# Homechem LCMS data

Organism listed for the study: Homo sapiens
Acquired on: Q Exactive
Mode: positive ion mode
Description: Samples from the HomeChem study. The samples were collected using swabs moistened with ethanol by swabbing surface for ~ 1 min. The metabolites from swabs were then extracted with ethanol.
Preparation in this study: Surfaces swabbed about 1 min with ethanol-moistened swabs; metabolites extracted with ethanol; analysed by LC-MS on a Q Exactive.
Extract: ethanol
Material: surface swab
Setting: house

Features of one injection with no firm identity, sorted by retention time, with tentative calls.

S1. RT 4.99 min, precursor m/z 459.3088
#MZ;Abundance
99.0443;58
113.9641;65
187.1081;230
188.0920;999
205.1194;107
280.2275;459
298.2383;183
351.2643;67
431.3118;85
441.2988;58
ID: Small ions: 99.0443 C5H7O2+. Ranked ion formulas (unconfirmed): C23H43N2O7+ (score 0.36, explains 92%). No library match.

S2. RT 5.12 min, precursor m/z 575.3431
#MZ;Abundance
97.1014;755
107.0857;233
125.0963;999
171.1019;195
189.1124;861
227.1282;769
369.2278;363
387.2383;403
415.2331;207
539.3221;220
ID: Tentative composition C29H51O11+.
Peak formulas, by exact mass: 97.1014 = C7H13+; 107.0857 = C8H11+; 125.0963 = C8H13O+; 171.1019 = C9H15O3+; 189.1124 = C9H17O4+; 227.1282 = C12H19O4+; 369.2278 = C20H33O6+; 387.2383 = C20H35O7+; 415.2331 = C21H35O8+; 539.3221 = C29H47O9+ (2 H2O lost)

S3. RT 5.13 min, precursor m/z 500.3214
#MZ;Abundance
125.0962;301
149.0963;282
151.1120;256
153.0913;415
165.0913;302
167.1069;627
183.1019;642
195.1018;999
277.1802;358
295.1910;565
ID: Likely formula C26H42O8 ([M+NH4]+, ion C26H46NO8+). This scan alone may not settle the call.
Peak formulas, by exact mass: 125.0962 = C8H13O+; 149.0963 = C10H13O+; 151.1120 = C10H15O+; 153.0913 = C9H13O2+; 165.0913 = C10H13O2+; 167.1069 = C10H15O2+; 183.1019 = C10H15O3+; 195.1018 = C11H15O3+; 277.1802 = C17H25O3+; 295.1910 = C17H27O4+
